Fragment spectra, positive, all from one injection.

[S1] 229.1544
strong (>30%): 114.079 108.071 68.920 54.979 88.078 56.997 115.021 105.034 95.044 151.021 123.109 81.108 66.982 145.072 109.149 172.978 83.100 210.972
Tentative composition C11H21N2O3+. A better scan would help confirm this. Elutes at 33.0 min.

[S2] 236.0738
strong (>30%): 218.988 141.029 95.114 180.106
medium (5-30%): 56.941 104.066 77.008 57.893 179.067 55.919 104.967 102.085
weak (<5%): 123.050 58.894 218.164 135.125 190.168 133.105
The ion is C12H14NO2S+. A better scan would help confirm this. Some main peaks are unassigned, so the spectrum may be mixed. Elutes at 33.0 min.

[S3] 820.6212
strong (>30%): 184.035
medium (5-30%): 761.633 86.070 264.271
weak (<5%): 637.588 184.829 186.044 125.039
Tentative composition C48H87NO7P+. Elutes at 33.0 min.

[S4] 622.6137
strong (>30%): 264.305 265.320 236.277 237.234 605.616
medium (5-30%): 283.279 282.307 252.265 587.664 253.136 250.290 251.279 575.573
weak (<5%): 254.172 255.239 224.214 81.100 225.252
Tentative composition C40H80NO3+. A better scan would help confirm this. Some main peaks are unassigned, so the spectrum may be mixed. Elutes at 33.0 min.

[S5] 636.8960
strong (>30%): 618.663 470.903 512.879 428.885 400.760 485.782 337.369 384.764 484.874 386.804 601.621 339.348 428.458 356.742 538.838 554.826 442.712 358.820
Likely inorganic or metal-containing ion. Confidence 0.65. Elutes at 33.0 min.

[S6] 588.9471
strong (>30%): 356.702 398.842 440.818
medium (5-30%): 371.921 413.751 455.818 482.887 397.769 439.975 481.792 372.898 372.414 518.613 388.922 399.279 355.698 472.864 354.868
Likely inorganic or metal-containing ion. Confidence 0.65. Elutes at 33.0 min.

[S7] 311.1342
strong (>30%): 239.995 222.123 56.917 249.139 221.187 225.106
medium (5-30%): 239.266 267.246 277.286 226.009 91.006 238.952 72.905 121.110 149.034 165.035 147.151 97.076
Likely siloxane background ion. A better scan would help confirm this. Confidence 0.93. Elutes at 33.0 min.

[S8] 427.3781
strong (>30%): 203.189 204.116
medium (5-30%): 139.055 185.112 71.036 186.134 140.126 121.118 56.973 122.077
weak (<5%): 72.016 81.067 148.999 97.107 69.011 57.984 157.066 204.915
The ion is C26H51O4+. A better scan would help confirm this. Some main peaks are unassigned, so the spectrum may be mixed. Elutes at 33.0 min.

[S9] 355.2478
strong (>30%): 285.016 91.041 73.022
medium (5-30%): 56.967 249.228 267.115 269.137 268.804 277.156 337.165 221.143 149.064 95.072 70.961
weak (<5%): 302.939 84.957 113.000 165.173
Likely siloxane background ion. A better scan would help confirm this. Confidence 0.93. Elutes at 33.0 min.

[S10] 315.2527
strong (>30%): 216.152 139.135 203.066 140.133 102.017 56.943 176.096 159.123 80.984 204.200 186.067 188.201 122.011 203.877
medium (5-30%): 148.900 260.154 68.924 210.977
The ion is C18H35O4+. A better scan would help confirm this. Some main peaks are unassigned, so the spectrum may be mixed. Elutes at 33.1 min.

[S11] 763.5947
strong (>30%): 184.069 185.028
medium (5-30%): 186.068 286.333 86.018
Tentative composition C41H84N2O8P+. Elutes at 33.0 min.

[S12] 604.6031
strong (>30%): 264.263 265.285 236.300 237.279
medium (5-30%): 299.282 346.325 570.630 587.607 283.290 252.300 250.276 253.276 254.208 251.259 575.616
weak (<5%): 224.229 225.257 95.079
Tentative composition C40H78NO2+. Some main peaks are unassigned, so the spectrum may be mixed. Elutes at 33.0 min.

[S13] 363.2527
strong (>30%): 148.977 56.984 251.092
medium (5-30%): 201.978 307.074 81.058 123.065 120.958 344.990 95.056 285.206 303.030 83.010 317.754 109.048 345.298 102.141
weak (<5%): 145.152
Tentative composition C22H35O4+. Some main peaks are unassigned, so the spectrum may be mixed. Elutes at 33.0 min.

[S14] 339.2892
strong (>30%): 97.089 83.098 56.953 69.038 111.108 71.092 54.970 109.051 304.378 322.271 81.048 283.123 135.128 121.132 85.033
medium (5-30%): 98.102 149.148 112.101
No formula scored well. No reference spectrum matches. Elutes at 33.0 min.

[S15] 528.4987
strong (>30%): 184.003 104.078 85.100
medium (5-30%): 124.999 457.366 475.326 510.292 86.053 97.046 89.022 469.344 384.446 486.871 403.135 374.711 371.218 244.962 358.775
Tentative composition C32H66NO4+. Elutes at 33.0 min.

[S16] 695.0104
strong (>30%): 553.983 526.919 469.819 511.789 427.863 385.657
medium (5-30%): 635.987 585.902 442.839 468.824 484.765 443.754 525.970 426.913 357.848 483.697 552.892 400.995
Likely inorganic or metal-containing ion. Confidence 0.65. Elutes at 33.0 min.

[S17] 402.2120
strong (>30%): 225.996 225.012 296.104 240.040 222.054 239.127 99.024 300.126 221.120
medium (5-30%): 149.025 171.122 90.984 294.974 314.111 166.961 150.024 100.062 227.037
Likely siloxane background ion. A better scan would help confirm this. Confidence 0.93. Elutes at 33.0 min.

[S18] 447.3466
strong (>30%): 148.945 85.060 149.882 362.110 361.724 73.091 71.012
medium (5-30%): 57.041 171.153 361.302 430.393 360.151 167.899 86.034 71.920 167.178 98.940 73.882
Tentative composition C28H47O4+. Some main peaks are unassigned, so the spectrum may be mixed. Elutes at 33.0 min.

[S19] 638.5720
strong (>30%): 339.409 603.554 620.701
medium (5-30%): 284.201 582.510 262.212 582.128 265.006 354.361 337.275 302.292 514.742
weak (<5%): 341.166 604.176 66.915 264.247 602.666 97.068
Tentative composition C39H76NO5+. A better scan would help confirm this. Some main peaks are unassigned, so the spectrum may be mixed. Elutes at 33.0 min.

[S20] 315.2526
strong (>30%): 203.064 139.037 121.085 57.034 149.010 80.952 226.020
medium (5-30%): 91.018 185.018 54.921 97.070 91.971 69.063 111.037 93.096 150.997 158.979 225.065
Tentative composition C18H35O4+. Some main peaks are unassigned, so the spectrum may be mixed. Elutes at 33.0 min.

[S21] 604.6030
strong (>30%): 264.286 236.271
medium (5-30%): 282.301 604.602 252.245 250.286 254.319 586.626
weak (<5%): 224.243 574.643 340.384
Tentative composition C40H78NO2+. Another ion of the same compound would help confirm this. Some main peaks are unassigned, so the spectrum may be mixed. Elutes at 33.0 min.

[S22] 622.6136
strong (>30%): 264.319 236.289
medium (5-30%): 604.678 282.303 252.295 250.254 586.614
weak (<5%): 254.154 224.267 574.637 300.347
Tentative composition C40H80NO3+. Some main peaks are unassigned, so the spectrum may be mixed. Elutes at 33.0 min.

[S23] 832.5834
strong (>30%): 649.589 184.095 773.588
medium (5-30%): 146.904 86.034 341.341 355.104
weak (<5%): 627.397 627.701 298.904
The ion is C46H84NNaO8P+. A better scan would help confirm this. Elutes at 33.0 min.

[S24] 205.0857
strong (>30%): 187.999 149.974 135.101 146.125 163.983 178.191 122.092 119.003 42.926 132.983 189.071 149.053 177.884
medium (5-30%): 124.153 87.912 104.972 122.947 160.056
No formula scored well. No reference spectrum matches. Elutes at 33.0 min.

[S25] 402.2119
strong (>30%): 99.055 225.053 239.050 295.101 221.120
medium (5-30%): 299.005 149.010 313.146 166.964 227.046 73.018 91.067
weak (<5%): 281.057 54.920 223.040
Likely siloxane background ion. A better scan would help confirm this. Confidence 0.93. Elutes at 33.0 min.

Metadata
Organism or sample type: Homo sapiens
Mass spectrometer: Orbitrap Eclipse
Preparation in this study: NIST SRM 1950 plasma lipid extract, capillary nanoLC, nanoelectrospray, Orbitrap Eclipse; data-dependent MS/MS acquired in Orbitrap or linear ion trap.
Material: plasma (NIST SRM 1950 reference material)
Method: MS/MS in quadrupole linear ion trap
Dataset: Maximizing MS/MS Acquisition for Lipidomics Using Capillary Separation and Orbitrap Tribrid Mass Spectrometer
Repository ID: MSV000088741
